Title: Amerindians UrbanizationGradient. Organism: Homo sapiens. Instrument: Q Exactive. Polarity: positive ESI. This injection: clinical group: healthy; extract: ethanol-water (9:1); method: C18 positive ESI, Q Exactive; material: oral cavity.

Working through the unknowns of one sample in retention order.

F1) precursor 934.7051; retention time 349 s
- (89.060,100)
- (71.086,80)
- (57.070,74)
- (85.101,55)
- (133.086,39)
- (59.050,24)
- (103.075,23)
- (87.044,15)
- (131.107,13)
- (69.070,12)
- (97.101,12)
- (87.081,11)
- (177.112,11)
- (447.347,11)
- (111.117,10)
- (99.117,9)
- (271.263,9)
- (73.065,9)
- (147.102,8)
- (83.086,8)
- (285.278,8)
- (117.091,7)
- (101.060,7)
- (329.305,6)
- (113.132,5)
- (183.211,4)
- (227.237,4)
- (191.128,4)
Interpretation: Likely formula C47H96O16 ([M+NH4]+, ion C47H100NO16+). Likely class: Organooxygen compounds. Estimated probability 0.87.
Annotated peaks: m/z 447.347 C28H47O4+; m/z 329.305 C20H41O3+; m/z 285.278 C18H37O2+; m/z 271.263 C17H35O2+; m/z 227.237 C15H31O+; m/z 191.128 C9H19O4+; m/z 183.211 C13H27+; m/z 177.112 C8H17O4+; m/z 147.102 C7H15O3+; m/z 133.086 C6H13O3+; m/z 131.107 C7H15O2+; m/z 117.091 C6H13O2+; m/z 113.132 C8H17+; m/z 111.117 C8H15+; m/z 103.075 C5H11O2+; m/z 101.060 C5H9O2+; m/z 99.117 C7H15+; m/z 97.101 C7H13+; m/z 89.060 C4H9O2+; m/z 87.081 C5H11O+; m/z 87.044 C4H7O2+; m/z 85.101 C6H13+; m/z 83.086 C6H11+; m/z 73.065 C4H9O+; m/z 71.086 C5H11+; m/z 69.070 C5H9+; m/z 59.050 C3H7O+; m/z 57.070 C4H9+

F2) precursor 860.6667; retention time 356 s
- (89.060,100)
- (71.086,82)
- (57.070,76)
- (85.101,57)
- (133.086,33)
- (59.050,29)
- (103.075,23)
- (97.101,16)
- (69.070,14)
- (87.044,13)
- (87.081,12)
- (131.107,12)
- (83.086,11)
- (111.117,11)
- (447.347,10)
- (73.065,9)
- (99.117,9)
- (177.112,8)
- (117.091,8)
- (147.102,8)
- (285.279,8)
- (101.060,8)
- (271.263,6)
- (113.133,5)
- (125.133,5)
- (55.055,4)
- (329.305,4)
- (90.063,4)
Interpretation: Likely formula C44H90O14 ([M+NH4]+, ion C44H94NO14+). Estimated probability 0.77.
Annotated peaks: m/z 447.347 C28H47O4+; m/z 329.305 C20H41O3+; m/z 285.279 C18H37O2+; m/z 271.263 C17H35O2+; m/z 177.112 C8H17O4+; m/z 147.102 C7H15O3+; m/z 133.086 C6H13O3+; m/z 131.107 C7H15O2+; m/z 125.133 C9H17+; m/z 117.091 C6H13O2+; m/z 113.133 C8H17+; m/z 111.117 C8H15+; m/z 103.075 C5H11O2+; m/z 101.060 C5H9O2+; m/z 99.117 C7H15+; m/z 97.101 C7H13+; m/z 89.060 C4H9O2+; m/z 87.081 C5H11O+; m/z 87.044 C4H7O2+; m/z 85.101 C6H13+; m/z 83.086 C6H11+; m/z 73.065 C4H9O+; m/z 71.086 C5H11+; m/z 69.070 C5H9+; m/z 59.050 C3H7O+; m/z 57.070 C4H9+; m/z 55.055 C4H7+

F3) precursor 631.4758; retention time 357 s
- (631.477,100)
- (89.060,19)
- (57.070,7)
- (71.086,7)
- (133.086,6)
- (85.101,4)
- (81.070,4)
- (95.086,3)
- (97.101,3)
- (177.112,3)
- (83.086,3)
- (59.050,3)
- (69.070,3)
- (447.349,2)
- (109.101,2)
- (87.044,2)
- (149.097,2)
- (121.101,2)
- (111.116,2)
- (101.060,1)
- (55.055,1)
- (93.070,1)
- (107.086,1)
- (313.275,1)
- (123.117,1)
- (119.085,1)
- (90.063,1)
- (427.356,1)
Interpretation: Small ions: 149.097 C10H13O+, 111.116 C8H15+, 109.101 C8H13+, 101.060 C5H9O2+, 97.101 C7H13+, 95.086 C7H11+, 89.060 C4H9O2+, 87.044 C4H7O2+, 85.101 C6H13+, 83.086 C6H11+, 81.070 C6H9+, 71.086 C5H11+, 69.070 C5H9+, 59.050 C3H7O+, 57.070 C4H9+, 55.055 C4H7+. Often a marker: 89.060 (polyethylene glycol unit); isomers are possible. Tentative formulas, best first: C35H67O9+ (score 0.22, explains 96%).

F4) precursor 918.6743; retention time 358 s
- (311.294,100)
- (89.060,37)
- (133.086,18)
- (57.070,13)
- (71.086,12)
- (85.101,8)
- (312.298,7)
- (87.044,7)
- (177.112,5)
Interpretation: [M+NH4]+ of C46H92O16; a weak lead is CCCCCCCCCCCCCCCCCC(=O)OCCOCCOCCOCCOCCOCCOCCOCCOCCOCCOCCOCCOCCOCCO or something close to it. Likely class: Fatty Acyls. Estimated probability 0.69.
Annotated peaks: m/z 311.294 C20H39O2+; m/z 177.112 C8H17O4+; m/z 133.086 C6H13O3+; m/z 89.060 C4H9O2+; m/z 87.044 C4H7O2+; m/z 85.101 C6H13+; m/z 71.086 C5H11+; m/z 57.070 C4H9+
Structure candidates for C46H92O16 [M+NH4]+, most likely first: CCCCCCCCCCCCCCCCCC(=O)OCCOCCOCCOCCOCCOCCOCCOCCOCCOCCOCCOCCOCCOCCO 69%; other 31%

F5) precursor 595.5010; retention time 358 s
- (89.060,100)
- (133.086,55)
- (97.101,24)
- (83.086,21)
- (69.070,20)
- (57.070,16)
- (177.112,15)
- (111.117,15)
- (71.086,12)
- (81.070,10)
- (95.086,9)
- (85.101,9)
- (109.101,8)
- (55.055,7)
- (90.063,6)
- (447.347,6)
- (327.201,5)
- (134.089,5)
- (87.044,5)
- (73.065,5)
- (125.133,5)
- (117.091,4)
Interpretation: Tentative composition C32H68NO8+. The selected precursor is its M+1 isotope peak. Estimated probability 0.67.

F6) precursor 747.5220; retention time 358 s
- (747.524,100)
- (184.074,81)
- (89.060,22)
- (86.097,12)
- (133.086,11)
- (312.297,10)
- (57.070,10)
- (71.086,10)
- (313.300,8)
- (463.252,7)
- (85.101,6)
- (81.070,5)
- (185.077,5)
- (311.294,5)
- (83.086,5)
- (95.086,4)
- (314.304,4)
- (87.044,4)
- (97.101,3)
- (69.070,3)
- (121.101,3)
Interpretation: Small ions: 133.086 C6H13O3+, 95.086 C7H11+, 89.060 C4H9O2+, 86.097 C5H12N+, 85.101 C6H13+, 83.086 C6H11+, 81.070 C6H9+, 71.086 C5H11+, 57.070 C4H9+. Often a marker: 89.060 (polyethylene glycol unit); isomers are possible.

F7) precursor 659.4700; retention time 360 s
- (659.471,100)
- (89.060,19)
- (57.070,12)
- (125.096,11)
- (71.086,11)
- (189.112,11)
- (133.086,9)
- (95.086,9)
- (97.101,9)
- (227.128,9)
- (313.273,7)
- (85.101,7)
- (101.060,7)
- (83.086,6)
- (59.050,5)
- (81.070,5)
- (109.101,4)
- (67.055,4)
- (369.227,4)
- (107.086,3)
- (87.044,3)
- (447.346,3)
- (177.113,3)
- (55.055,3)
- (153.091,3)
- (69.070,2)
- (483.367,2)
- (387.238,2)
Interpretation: Small ions: 109.101 C8H13+, 107.086 C8H11+, 97.101 C7H13+, 95.086 C7H11+, 89.060 C4H9O2+, 87.044 C4H7O2+, 85.101 C6H13+, 83.086 C6H11+, 81.070 C6H9+, 71.086 C5H11+, 69.070 C5H9+, 67.055 C5H7+, 59.050 C3H7O+, 57.070 C4H9+, 55.055 C4H7+. Often a marker: 89.060 (polyethylene glycol unit); isomers are possible. Tentative formulas, best first: C36H67O10+ (score 0.22, explains 100%).

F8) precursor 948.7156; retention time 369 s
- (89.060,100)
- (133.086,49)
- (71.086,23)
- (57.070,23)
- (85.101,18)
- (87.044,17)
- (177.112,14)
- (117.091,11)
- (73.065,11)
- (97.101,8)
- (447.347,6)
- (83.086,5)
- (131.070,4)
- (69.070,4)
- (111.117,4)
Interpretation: Likely formula C48H98O16 ([M+NH4]+, ion C48H102NO16+). Estimated probability 0.87.
Annotated peaks: m/z 447.347 C28H47O4+; m/z 177.112 C8H17O4+; m/z 133.086 C6H13O3+; m/z 131.070 C6H11O3+; m/z 117.091 C6H13O2+; m/z 111.117 C8H15+; m/z 97.101 C7H13+; m/z 89.060 C4H9O2+; m/z 87.044 C4H7O2+; m/z 85.101 C6H13+; m/z 83.086 C6H11+; m/z 73.065 C4H9O+; m/z 71.086 C5H11+; m/z 69.070 C5H9+; m/z 57.070 C4H9+
Structure candidates for C48H98O16 [M+NH4]+, most likely first: CCCCCCCCCCCCCCCCCCOCCOCCOCCOCCOCCOCCOCCOCCOCCOCCOCCOCCOCCOCCOCCO 48%; other 52%

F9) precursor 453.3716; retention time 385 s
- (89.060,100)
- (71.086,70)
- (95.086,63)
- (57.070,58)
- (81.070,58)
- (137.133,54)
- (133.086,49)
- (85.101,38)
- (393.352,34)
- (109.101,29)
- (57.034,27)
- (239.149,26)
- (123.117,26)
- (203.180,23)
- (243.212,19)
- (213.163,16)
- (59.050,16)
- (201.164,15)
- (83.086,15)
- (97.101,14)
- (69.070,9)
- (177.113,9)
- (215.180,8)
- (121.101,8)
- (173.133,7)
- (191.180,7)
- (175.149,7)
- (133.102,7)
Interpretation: Tentative composition C31H49O2+. Estimated probability 0.61.
Annotated peaks: m/z 393.352 C29H45+ loss of C2H4O2; m/z 243.212 C18H27+; m/z 215.180 C16H23+; m/z 213.163 C16H21+; m/z 203.180 C15H23+; m/z 201.164 C15H21+; m/z 191.180 C14H23+; m/z 175.149 C13H19+; m/z 173.133 C13H17+; m/z 137.133 C10H17+; m/z 133.102 C10H13+; m/z 123.117 C9H15+; m/z 109.101 C8H13+; m/z 97.101 C7H13+; m/z 95.086 C7H11+; m/z 85.101 C6H13+; m/z 83.086 C6H11+; m/z 81.070 C6H9+; m/z 71.086 C5H11+; m/z 69.070 C5H9+; m/z 59.050 C3H7O+; m/z 57.070 C4H9+; m/z 57.034 C3H5O+

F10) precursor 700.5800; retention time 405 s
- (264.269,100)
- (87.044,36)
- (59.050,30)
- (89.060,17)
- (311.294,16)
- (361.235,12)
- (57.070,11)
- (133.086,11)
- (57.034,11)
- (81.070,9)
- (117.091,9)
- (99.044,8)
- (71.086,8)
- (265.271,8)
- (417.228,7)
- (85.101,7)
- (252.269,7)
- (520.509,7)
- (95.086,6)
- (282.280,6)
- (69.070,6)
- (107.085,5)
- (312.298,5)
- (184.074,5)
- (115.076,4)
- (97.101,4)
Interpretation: Small ions: 107.085 C8H11+, 95.086 C7H11+, 89.060 C4H9O2+, 87.044 C4H7O2+, 85.101 C6H13+, 81.070 C6H9+, 71.086 C5H11+, 69.070 C5H9+, 59.050 C3H7O+, 57.070 C4H9+, 57.034 C3H5O+. Often a marker: 89.060 (polyethylene glycol unit); isomers are possible.

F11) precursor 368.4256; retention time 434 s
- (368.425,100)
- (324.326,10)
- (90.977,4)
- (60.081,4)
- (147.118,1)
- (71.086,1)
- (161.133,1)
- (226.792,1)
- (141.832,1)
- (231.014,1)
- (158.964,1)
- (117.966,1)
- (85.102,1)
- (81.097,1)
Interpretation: Small ions: 161.133 C12H17+, 147.118 C11H15+, 85.102 C6H13+, 71.086 C5H11+, 60.081 C3H10N+.

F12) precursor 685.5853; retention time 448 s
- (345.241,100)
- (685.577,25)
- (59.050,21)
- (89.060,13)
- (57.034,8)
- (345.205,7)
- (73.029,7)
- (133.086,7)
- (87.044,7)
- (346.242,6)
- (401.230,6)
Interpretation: Small ions: 89.060 C4H9O2+, 87.044 C4H7O2+, 73.029 C3H5O2+, 59.050 C3H7O+, 57.034 C3H5O+.

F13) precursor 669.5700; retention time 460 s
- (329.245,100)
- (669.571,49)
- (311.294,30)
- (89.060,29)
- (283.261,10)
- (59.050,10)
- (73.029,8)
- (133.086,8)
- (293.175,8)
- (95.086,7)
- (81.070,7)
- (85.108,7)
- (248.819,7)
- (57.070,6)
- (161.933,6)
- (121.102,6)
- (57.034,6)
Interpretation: Small ions: 95.086 C7H11+, 89.060 C4H9O2+, 81.070 C6H9+, 73.029 C3H5O2+, 59.050 C3H7O+, 57.070 C4H9+, 57.034 C3H5O+. Often a marker: 89.060 (polyethylene glycol unit); isomers are possible.

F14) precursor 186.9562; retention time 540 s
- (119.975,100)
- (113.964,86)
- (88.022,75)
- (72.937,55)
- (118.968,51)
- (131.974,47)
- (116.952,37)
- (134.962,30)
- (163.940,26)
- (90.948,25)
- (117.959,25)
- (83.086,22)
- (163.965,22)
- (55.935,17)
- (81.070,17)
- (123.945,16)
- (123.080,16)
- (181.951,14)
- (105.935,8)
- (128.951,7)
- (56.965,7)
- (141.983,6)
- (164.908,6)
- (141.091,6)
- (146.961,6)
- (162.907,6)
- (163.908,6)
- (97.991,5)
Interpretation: Not annotated.
